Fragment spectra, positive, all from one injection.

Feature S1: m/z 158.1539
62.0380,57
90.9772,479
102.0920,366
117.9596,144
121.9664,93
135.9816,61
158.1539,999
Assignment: Likely formula C9H19NO ([M+H]+, ion C9H20NO+). Retention time: 557 s.

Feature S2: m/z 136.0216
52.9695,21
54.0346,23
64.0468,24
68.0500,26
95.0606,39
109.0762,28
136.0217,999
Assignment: Best ion formula, uncertain: C7H6NS+. A better scan would help confirm this. Retention time: 563 s.

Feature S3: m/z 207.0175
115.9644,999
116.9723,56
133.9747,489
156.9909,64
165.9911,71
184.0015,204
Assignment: Likely inorganic or metal-containing ion. A better scan would help confirm this. Confidence 0.78. Retention time: 575 s.

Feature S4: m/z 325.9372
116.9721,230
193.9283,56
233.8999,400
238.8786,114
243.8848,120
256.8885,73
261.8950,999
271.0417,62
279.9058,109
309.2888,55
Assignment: Likely inorganic or metal-containing ion. Confidence 0.80. Retention time: 581 s.

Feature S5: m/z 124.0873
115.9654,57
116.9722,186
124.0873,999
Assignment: Best ion formula, uncertain: C6H10N3+. Retention time: 595 s.

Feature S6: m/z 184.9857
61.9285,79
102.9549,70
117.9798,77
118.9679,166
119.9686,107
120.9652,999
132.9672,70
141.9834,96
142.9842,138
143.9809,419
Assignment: Likely inorganic or metal-containing ion. Confidence 0.80. Retention time: 604 s.

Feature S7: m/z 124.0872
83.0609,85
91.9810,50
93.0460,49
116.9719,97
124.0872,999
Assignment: Best ion formula, uncertain: C6H10N3+. A better scan would help confirm this. Retention time: 639 s.

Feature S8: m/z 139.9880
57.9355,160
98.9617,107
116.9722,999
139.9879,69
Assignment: Likely inorganic or metal-containing ion. Confidence 0.80. Retention time: 662 s.

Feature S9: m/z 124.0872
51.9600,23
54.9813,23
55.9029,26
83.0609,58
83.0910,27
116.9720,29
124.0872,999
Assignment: Ion formula C6H10N3+; adduct and structure open. A better scan would help confirm this. Retention time: 669 s.

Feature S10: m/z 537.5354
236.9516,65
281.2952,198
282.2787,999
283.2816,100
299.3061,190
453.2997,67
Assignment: [M+H]+ of C34H68N2O2; a weak lead is N-[2-(hexadecanoylamino)ethyl]hexadecanamide, CCCCCCCCCCCCCCCC(=O)NCCNC(=O)CCCCCCCCCCCCCCC or something close to it. Class: Fatty Acyls. Confidence 0.68. Retention time: 687 s.
Annotated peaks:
m/z 281.2952 C18H37N2+
m/z 282.2787 C18H36NO+
m/z 299.3061 C18H39N2O+
Structure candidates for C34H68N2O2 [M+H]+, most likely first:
68% N-[2-(hexadecanoylamino)ethyl]hexadecanamide, CCCCCCCCCCCCCCCC(=O)NCCNC(=O)CCCCCCCCCCCCCCC
32% none of these

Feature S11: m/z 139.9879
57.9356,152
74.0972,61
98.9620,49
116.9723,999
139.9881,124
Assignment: Likely inorganic or metal-containing ion. A better scan would help confirm this. Confidence 0.78. Retention time: 692 s.

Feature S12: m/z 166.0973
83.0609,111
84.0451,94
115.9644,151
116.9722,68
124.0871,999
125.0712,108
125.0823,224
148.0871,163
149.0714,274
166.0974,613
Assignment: Likely formula C8H11N3O ([M+H]+, ion C8H12N3O+). Confidence 0.86. Retention time: 705 s.
Annotated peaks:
m/z 83.0609 C4H7N2+
m/z 84.0451 C4H6NO+
m/z 124.0871 C6H10N3+
m/z 125.0712 C6H9N2O+
m/z 148.0871 C8H10N3+
m/z 149.0714 C8H9N2O+
m/z 166.0974 precursor
Structure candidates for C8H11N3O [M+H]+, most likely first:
9% N-(2,5-dimethylpyrimidin-4-yl)acetamide, CC(=O)Nc1nc(C)ncc1C (in silico)
4% CC(=O)Nc1cnc(C)nc1C (in silico)
4% CC(=O)Nc1nc(C)cnc1C (in silico)
83% none of these

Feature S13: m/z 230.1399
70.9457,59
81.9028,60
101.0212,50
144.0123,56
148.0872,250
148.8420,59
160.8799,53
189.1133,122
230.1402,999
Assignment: Ion formula C12H16N5+; adduct and structure open. A better scan would help confirm this. Confidence 0.97. Retention time: 705 s.
Annotated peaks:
m/z 148.0872 C8H10N3+
m/z 189.1133 C10H13N4+
m/z 230.1402 precursor

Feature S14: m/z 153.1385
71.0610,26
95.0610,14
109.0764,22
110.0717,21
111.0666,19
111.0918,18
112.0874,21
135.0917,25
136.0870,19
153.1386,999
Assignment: Best ion formula, uncertain: C9H17N2+. Retention time: 705 s.

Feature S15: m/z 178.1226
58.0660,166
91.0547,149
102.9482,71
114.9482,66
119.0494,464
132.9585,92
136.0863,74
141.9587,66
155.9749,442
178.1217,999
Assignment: Likely formula C11H16NO ([M]+, ion C11H16NO+). Retention time: 706 s.

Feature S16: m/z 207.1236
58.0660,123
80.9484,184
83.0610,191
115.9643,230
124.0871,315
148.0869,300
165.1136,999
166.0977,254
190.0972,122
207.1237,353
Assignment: Likely formula C10H14N4O ([M+H]+, ion C10H15N4O+). Confidence 0.78. Retention time: 706 s.
Annotated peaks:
m/z 58.0660 C3H8N+
m/z 83.0610 C4H7N2+
m/z 124.0871 C6H10N3+
m/z 148.0869 C8H10N3+
m/z 165.1136 C8H13N4+
m/z 166.0977 C8H12N3O+
m/z 190.0972 C10H12N3O+
m/z 207.1237 precursor

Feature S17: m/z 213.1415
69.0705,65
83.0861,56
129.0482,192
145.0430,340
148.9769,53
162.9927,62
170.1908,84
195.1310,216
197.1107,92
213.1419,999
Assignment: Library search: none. No formula scored well. Losses from the precursor: H2O to 195.1310. Low-mass fragments fit 83.0861 C6H11+. Retention time: 706 s.

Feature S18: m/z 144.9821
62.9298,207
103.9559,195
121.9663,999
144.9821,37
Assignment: Likely inorganic or metal-containing ion. Confidence 0.80. Retention time: 707 s.

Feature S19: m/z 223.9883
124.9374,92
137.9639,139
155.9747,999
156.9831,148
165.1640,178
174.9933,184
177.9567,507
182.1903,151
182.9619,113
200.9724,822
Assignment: Likely inorganic or metal-containing ion. Confidence 0.80. Retention time: 707 s.

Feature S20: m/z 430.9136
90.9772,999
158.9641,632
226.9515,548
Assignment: Probably not a sample metabolite as such: salt cluster ion, C6H6O12Na7+. Confidence 0.84. Retention time: 707 s.

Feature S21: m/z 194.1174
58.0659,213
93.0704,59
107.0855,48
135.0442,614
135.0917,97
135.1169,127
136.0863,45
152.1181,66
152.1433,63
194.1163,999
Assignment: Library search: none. No formula scored well. Losses from the precursor: C3H9N to 135.0442. Low-mass fragments fit 152.1181 C8H14N3+, 135.1169 C10H15+, 135.0917 C8H11N2+, 107.0855 C8H11+, 93.0704 C7H9+. Retention time: 707 s.

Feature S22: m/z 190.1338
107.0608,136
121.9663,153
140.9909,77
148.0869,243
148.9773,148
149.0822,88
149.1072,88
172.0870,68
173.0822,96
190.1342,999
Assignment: Best ion formula, uncertain: C11H16N3+. Confidence 0.53. Retention time: 708 s.
Annotated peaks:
m/z 107.0608 C6H7N2+
m/z 148.0869 C8H10N3+
m/z 149.1072 C9H13N2+
m/z 190.1342 precursor

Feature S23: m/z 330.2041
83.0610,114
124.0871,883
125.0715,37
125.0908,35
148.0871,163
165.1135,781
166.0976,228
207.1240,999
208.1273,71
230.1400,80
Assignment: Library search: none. No formula scored well. Low-mass fragments fit 166.0976 C8H12N3O+, 165.1135 C8H13N4+, 124.0871 C6H10N3+, 83.0610 C4H7N2+. Retention time: 708 s.

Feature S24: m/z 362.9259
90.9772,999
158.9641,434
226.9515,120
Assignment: Probably not a sample metabolite as such: salt cluster ion, C5H5O10Na6+. Confidence 0.94. Retention time: 708 s.

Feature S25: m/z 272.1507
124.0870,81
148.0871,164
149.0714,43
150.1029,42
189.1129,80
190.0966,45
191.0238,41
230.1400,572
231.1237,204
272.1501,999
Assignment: Best ion formula, uncertain: C14H18N5O+. This ion alone may not settle the call. Confidence 0.76. Retention time: 709 s.
Annotated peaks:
m/z 124.0870 C6H10N3+
m/z 148.0871 C8H10N3+
m/z 149.0714 C8H9N2O+
m/z 150.1029 C8H12N3+
m/z 189.1129 C10H13N4+
m/z 230.1400 C12H16N5+
m/z 231.1237 C12H15N4O+
m/z 272.1501 precursor

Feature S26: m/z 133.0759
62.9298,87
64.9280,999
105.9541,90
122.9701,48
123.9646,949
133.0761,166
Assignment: Best ion formula, uncertain: C8H9N2+. May be an in-source fragment. Much of the strong signal is not assigned to this ion. Retention time: 709 s.

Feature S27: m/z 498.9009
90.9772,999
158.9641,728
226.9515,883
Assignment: Probably not a sample metabolite as such: salt cluster ion, C7H3O10F6Na6+. Confidence 0.96. Retention time: 709 s.

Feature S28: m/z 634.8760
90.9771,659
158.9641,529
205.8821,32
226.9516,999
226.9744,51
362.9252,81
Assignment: Likely inorganic or metal-containing ion. Confidence 0.80. Retention time: 709 s.

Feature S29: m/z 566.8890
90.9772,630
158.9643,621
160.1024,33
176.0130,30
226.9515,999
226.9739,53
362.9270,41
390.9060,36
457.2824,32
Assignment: Likely inorganic or metal-containing ion. Confidence 0.80. Retention time: 709 s.

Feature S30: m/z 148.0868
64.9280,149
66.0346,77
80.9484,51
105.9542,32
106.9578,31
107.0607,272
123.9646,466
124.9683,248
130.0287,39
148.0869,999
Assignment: Best ion formula, uncertain: C8H10N3+. Retention time: 710 s.

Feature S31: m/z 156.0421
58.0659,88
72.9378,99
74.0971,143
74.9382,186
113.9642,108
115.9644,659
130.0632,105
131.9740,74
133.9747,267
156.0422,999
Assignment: Likely inorganic or metal-containing ion. Confidence 0.80. Retention time: 710 s.

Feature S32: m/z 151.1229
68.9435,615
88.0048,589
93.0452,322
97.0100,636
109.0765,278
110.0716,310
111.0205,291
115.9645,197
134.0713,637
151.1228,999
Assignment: Best ion formula, uncertain: C9H15N2+. The call may need more than this one scan. Much of the strong signal is not assigned to this ion. Retention time: 711 s.

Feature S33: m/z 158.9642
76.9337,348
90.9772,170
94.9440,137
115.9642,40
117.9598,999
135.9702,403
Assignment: Likely inorganic or metal-containing ion. Confidence 0.80. Retention time: 712 s.

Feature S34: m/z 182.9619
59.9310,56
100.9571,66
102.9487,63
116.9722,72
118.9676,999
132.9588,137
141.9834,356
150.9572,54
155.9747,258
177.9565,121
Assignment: Likely inorganic or metal-containing ion. Confidence 0.80. Retention time: 712 s.

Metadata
Source: Rattus norvegicus
Instrument: Q Exactive
Study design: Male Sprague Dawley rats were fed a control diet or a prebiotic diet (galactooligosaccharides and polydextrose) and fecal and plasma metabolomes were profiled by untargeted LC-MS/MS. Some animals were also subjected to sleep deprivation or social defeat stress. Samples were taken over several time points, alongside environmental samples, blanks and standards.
Sample metadata: time: time point 4; method: C18 reverse phase, positive mode, Q Exactive; extract: methanol-water methanol-water (4:1); treatment: control diet; material: blood plasma; strain: Sprague Dawley; latitude and longitude as deposited: 42.06 N, 87.67 W; sleep: ad libitum
Dataset: ONR Primary - Stool and Plasma
Keywords: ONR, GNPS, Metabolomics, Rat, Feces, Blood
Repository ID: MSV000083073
